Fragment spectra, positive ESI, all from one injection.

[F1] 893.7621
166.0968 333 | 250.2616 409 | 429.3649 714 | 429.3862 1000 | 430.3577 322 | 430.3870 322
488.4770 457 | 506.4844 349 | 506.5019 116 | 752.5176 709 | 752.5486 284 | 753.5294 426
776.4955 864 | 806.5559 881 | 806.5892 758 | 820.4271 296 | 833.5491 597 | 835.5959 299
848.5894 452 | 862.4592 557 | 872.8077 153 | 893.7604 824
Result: Best ion formula, uncertain: C58H101O6+. Another ion of the same compound would help confirm this. It comes off at 329 s.

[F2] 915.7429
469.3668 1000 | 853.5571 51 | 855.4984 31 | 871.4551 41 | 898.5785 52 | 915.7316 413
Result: Best ion formula, uncertain: C58H100NaO6+. A better scan would help confirm this. Confidence 0.73. It comes off at 329 s.

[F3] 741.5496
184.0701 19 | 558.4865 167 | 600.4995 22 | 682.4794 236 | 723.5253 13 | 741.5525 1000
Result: Ion C39H79N2NaO7P+, likely [M+Na]+ of C39H79N2O7P; structure open. Likely class: Sphingolipids. Confidence 0.97. It comes off at 334 s.
Peak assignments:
  682.4794 C36H70NNaO7P+ (C3H9N lost)
  741.5525 precursor

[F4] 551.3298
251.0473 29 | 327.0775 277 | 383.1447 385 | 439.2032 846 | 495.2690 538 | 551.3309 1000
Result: Tentatively bis(2,4-ditert-butylphenyl) phenyl phosphate, CC(C)(C)c1ccc(OP(=O)(Oc2ccccc2)Oc2ccc(C(C)(C)C)cc2C(C)(C)C)c(C(C)(C)C)c1 (C34H47O4P, [M+H]+). Likely class: Organic phosphoric acids and derivatives. Confidence 0.55. It comes off at 335 s.
Ranked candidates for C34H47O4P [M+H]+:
  0.55 bis(2,4-ditert-butylphenyl) phenyl phosphate, CC(C)(C)c1ccc(OP(=O)(Oc2ccccc2)Oc2ccc(C(C)(C)C)cc2C(C)(C)C)c(C(C)(C)C)c1
  0.45 none of these
Peak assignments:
  327.0775 C18H16O4P+
  439.2032 C26H32O4P+
  495.2690 C30H40O4P+ (C4H8 lost)
  551.3309 precursor

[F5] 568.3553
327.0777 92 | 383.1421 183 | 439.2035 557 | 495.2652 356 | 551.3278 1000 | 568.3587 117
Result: Ion C34H51NO4P+, likely [M+NH4]+ of C34H47O4P; structure open. Confidence 0.90. It comes off at 335 s.
Ranked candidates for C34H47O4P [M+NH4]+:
  0.22 bis(2,4-ditert-butylphenyl) phenyl phosphate, CC(C)(C)c1ccc(OP(=O)(Oc2ccccc2)Oc2ccc(C(C)(C)C)cc2C(C)(C)C)c(C(C)(C)C)c1
  0.12 CC(C)(C)c1ccc(OP(=O)(Oc2ccc(C(C)(C)C)cc2)Oc2ccc(C(C)(C)C)cc2C(C)(C)C)cc1 (in silico)
  0.66 none of these
Peak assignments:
  327.0777 C18H16O4P+
  383.1421 C22H24O4P+
  439.2035 C26H32O4P+
  495.2652 C30H40O4P+ (C4H11N lost)
  551.3278 C34H48O4P+ (NH3 lost)
  568.3587 precursor

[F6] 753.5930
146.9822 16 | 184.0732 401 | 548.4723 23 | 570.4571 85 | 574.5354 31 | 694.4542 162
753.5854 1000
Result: Ion C43H82N2O6P+, likely [M+H]+ of C43H81N2O6P; structure open. Confidence 0.82. It comes off at 336 s.
Peak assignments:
  184.0732 C5H15NO4P+
  753.5854 precursor

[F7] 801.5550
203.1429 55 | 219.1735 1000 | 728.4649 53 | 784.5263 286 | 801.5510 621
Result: Tentatively Irganox 3114, CC(C)(C)c1cc(Cn2c(=O)n(Cc3cc(C(C)(C)C)c(O)c(C(C)(C)C)c3)c(=O)n(Cc3cc(C(C)(C)C)c(O)c(C(C)(C)C)c3)c2=O)cc(C(C)(C)C)c1O (C48H69N3O6, [M+NH4]+). Likely class: Benzene and substituted derivatives. Confidence 0.66. It comes off at 336 s.
Ranked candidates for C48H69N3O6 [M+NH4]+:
  0.66 Irganox 3114, CC(C)(C)c1cc(Cn2c(=O)n(Cc3cc(C(C)(C)C)c(O)c(C(C)(C)C)c3)c(=O)n(Cc3cc(C(C)(C)C)c(O)c(C(C)(C)C)c3)c2=O)cc(C(C)(C)C)c1O
  0.34 none of these
Peak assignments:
  203.1429 C14H19O+
  728.4649 C44H62N3O6+ (C4H11N lost)
  784.5263 C48H70N3O6+ (NH3 lost)
  801.5510 precursor

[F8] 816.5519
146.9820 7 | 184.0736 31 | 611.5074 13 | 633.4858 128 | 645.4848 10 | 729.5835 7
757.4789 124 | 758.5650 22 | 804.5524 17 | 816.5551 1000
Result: Ion C45H80NNaO8P+, likely [M+Na]+ of C45H80NO8P; structure open. Likely class: Glycerophospholipids. Confidence 0.87. It comes off at 354 s.
Peak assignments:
  146.9820 C2H5NaO4P+
  757.4789 C42H71NaO8P+ (C3H9N lost)
  816.5551 precursor

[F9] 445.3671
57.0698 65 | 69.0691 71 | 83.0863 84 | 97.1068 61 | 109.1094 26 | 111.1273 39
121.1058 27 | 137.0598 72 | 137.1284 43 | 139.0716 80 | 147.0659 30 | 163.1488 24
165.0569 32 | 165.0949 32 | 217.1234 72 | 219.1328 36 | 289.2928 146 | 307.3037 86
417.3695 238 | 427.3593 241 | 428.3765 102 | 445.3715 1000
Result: Best ion formula, uncertain: C29H49O3+. It comes off at 355 s.

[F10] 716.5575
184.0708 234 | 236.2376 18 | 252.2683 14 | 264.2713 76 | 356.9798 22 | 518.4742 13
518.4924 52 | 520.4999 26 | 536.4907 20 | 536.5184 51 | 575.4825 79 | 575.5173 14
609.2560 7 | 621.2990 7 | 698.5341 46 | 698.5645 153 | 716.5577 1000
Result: Best ion formula, uncertain: C40H79NO7P+. It comes off at 358 s.

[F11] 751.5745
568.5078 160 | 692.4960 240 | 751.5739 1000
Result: Ion C41H81N2NaO6P+, likely [M+Na]+ of C41H81N2O6P; structure open. Likely class: Sphingolipids. Confidence 0.87. It comes off at 358 s.
Peak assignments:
  692.4960 C38H72NNaO6P+ (C3H9N lost)
  751.5739 precursor

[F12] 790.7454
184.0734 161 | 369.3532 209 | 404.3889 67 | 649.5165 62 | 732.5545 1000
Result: Best ion formula, uncertain: C54H96NO2+. Much of the strong signal is not assigned to this ion. It comes off at 359 s.

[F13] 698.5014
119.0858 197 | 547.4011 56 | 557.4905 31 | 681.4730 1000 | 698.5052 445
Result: Best ion formula, uncertain: C42H68NO7+. Confidence 0.58. It comes off at 366 s.
Ranked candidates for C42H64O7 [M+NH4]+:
  0.14 CCCCCCCCCCCCCCCCCC(=O)OCC(O)C1OC(c2ccc(C)c(C)c2)OC2COC(c3ccc(C)c(C)c3)OC21
  0.86 none of these
Peak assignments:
  119.0858 C9H11+
  547.4011 C33H55O6+
  681.4730 C42H65O7+ (NH3 lost)
  698.5052 precursor

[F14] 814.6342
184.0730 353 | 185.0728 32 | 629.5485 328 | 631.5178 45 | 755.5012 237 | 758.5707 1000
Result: Best ion formula, uncertain: C46H89NO8P+. Confidence 0.65. It comes off at 383 s.
Peak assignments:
  184.0730 C5H15NO4P+
  629.5485 C41H73O4+
  758.5707 C42H81NO8P+ (C4H8 lost)

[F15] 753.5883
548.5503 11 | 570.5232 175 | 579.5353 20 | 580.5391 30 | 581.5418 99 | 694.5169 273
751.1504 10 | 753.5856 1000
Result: Ion C41H83N2NaO6P+, likely [M+Na]+ of C41H83N2O6P; structure open. Likely class: Sphingolipids. Confidence 0.84. It comes off at 389 s.
Peak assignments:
  694.5169 C38H74NNaO6P+ (C3H9N lost)
  753.5856 precursor

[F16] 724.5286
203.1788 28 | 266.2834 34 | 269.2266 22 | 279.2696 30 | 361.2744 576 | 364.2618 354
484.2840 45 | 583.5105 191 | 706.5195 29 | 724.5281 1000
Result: Tentatively the lipid PE O-36:5 (C41H74NO7P, [M+H]+). Confidence 0.59. It comes off at 396 s.
Peak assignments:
  203.1788 C15H23+
  266.2834 C18H36N+
  279.2696 C19H35O+
  361.2744 C23H37O3+
  484.2840 C25H43NO6P+
  583.5105 C39H67O3+
  706.5195 C41H73NO6P+ (H2O lost)
  724.5281 precursor

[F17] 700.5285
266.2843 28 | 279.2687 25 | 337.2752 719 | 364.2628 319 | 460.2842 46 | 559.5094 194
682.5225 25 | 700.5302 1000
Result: Tentatively the lipid PE O-34:3 (C39H74NO7P, [M+H]+). Confidence 0.58. It comes off at 399 s.
Peak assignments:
  337.2752 C21H37O3+
  460.2842 C23H43NO6P+
  559.5094 C37H67O3+
  700.5302 precursor

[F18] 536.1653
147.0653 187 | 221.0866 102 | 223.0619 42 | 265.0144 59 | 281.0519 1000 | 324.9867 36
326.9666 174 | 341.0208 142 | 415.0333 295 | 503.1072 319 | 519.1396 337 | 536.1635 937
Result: Likely siloxane background ion. Confidence 0.95. It comes off at 411 s.

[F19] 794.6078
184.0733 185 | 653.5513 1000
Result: Tentatively the lipid PC O-38:5 (C46H84NO7P, [M+H]+). Confidence 0.50. It comes off at 415 s.
Peak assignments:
  184.0733 C5H15NO4P+

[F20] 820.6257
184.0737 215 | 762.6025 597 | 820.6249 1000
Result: Best ion formula, uncertain: C48H87NO7P+. A better scan would help confirm this. It comes off at 423 s.

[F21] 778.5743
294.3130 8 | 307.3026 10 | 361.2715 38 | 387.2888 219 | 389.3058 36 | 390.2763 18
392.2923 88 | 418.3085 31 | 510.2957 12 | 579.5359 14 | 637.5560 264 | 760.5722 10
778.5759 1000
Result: Tentatively the lipid PE O-40:6 (C45H80NO7P, [M+H]+). Confidence 0.55. It comes off at 432 s.
Peak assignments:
  387.2888 C25H39O3+
  389.3058 C25H41O3+
  390.2763 C20H41NO4P+
  392.2923 C20H43NO4P+
  510.2957 C27H45NO6P+
  579.5359 C37H71O4+
  637.5560 C43H73O3+
  778.5759 precursor

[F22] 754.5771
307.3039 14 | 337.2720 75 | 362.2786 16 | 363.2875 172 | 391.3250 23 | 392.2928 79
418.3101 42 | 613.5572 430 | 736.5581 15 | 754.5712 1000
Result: Tentatively the lipid PE O-38:4 (C43H80NO7P, [M+H]+). Confidence 0.58. It comes off at 440 s.
Peak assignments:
  337.2720 C21H37O3+
  363.2875 C23H39O3+
  418.3101 C22H45NO4P+
  613.5572 C41H73O3+
  754.5712 precursor

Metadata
Method: positive ion mode
Run type: pooled QC
Project: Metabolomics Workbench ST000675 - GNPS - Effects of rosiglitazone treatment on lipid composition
